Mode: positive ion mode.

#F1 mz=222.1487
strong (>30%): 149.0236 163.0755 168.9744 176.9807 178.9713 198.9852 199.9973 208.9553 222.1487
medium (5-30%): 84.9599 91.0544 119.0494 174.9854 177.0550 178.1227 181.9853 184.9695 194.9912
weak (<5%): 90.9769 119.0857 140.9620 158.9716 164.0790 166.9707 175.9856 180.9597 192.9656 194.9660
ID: Ion formula probably C13H20NO2+. Some main peaks are unassigned, so the spectrum may be mixed. Observed at 0.7 min.

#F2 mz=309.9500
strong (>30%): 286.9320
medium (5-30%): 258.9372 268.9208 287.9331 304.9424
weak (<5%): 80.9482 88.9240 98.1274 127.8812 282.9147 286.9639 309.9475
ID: Likely inorganic or metal-containing ion. Estimated probability 0.80. Observed at 0.7 min.

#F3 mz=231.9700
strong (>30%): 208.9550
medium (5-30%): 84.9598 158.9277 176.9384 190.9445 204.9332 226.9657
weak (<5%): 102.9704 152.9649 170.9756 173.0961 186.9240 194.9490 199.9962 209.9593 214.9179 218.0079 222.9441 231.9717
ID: Likely inorganic or metal-containing ion. Estimated probability 0.80. Observed at 0.7 min.

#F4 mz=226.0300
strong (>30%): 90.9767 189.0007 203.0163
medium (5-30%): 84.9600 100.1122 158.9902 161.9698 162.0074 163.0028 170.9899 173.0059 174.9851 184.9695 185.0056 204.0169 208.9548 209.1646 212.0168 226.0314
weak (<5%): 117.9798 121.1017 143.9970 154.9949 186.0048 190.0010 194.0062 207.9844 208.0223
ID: Reads as calcium adduct ion (CaC9H13NOCl+). Estimated probability 0.57. Observed at 0.7 min.

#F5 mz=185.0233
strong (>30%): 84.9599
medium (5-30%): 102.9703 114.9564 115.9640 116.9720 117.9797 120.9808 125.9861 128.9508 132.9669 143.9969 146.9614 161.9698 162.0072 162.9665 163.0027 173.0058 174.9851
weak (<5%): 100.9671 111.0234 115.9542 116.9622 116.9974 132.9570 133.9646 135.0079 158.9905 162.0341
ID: Likely inorganic or metal-containing ion. Estimated probability 0.80. Observed at 0.7 min.

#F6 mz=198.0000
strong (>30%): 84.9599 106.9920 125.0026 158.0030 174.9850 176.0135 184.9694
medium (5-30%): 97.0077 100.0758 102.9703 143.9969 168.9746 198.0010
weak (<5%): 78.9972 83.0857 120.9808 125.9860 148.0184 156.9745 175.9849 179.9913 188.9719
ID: Likely metal adduct ion. Estimated probability 0.62. Observed at 0.7 min.

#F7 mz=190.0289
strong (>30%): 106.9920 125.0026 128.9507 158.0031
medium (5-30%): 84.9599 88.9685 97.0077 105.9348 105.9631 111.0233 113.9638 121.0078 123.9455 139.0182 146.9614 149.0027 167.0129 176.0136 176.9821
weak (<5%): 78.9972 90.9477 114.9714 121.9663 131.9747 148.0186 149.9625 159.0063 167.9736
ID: Likely inorganic or metal-containing ion. A better scan would help confirm this. Estimated probability 0.78. Observed at 0.7 min.

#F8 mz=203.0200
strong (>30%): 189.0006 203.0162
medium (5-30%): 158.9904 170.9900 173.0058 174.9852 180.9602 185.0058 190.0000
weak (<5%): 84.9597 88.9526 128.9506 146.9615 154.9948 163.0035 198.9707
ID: Reads as calcium adduct ion (CaC10H11S+). Estimated probability 0.84. Observed at 0.7 min.

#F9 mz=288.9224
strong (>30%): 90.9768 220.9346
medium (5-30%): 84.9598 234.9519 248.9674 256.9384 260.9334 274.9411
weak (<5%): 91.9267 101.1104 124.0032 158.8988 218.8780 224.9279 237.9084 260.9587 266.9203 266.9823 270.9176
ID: Likely inorganic or metal-containing ion. A better scan would help confirm this. Estimated probability 0.74. Observed at 0.7 min.

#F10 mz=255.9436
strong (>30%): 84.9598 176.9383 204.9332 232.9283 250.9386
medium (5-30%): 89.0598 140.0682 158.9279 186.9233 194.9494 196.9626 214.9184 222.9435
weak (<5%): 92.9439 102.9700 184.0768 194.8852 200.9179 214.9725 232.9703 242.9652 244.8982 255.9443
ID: Likely inorganic or metal-containing ion. Estimated probability 0.80. Observed at 0.7 min.

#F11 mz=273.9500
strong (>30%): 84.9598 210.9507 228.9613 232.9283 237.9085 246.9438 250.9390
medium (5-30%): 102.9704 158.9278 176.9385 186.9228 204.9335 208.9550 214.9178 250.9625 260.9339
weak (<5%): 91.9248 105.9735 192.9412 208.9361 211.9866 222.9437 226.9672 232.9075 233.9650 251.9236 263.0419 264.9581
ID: Likely inorganic or metal-containing ion. Estimated probability 0.80. Observed at 0.7 min.

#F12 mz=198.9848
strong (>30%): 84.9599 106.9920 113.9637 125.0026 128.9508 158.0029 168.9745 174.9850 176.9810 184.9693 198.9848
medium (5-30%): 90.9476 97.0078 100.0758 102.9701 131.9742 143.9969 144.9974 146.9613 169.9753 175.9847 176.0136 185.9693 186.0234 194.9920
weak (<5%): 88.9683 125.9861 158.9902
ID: Likely inorganic or metal-containing ion. Estimated probability 0.80. Observed at 0.8 min.

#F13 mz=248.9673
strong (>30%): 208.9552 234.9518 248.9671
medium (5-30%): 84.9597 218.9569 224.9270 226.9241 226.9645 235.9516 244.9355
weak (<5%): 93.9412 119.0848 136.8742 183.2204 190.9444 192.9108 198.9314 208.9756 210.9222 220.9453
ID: Likely inorganic or metal-containing ion. Estimated probability 0.80. Observed at 0.8 min.

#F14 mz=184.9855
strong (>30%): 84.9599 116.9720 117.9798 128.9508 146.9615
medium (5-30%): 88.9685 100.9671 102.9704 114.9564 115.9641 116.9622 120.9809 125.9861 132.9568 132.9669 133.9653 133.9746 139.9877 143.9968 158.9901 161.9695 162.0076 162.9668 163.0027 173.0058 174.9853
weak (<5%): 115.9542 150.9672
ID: Likely inorganic or metal-containing ion. Estimated probability 0.80. Observed at 0.8 min.

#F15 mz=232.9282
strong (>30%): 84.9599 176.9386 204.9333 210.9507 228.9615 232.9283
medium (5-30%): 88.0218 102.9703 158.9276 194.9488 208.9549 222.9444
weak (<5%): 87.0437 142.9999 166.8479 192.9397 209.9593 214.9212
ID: Likely inorganic or metal-containing ion. Estimated probability 0.80. Observed at 0.8 min.

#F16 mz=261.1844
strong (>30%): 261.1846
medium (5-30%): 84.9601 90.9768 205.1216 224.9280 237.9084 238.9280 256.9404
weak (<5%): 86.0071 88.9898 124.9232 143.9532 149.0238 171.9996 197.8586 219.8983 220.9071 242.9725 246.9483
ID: Ion formula probably C17H25O2+. A better scan would help confirm this. Observed at 0.8 min.

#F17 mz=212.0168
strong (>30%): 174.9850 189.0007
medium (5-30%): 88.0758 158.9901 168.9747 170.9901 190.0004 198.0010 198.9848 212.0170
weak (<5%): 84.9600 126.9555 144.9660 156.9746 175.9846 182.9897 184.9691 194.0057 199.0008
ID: Reads as calcium adduct ion (CaC6H10N3OS+). Estimated probability 0.66. Observed at 0.8 min.

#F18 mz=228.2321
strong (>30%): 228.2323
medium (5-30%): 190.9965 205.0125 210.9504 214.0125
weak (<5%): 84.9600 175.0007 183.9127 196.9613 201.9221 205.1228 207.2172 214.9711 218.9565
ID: Likely inorganic or metal-containing ion. A better scan would help confirm this. Estimated probability 0.78. Observed at 0.8 min.

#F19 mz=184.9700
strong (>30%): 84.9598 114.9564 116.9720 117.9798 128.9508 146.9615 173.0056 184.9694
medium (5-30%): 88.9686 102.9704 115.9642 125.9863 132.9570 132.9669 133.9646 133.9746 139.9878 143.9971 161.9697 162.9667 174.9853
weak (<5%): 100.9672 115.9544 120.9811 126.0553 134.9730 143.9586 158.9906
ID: Likely inorganic or metal-containing ion. Estimated probability 0.80. Observed at 0.8 min.

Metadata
Mass spectrometer: Q Exactive
Run type: blank
Method: positive mode
Dataset: Marine DOM Hawaii K-Bay Survey
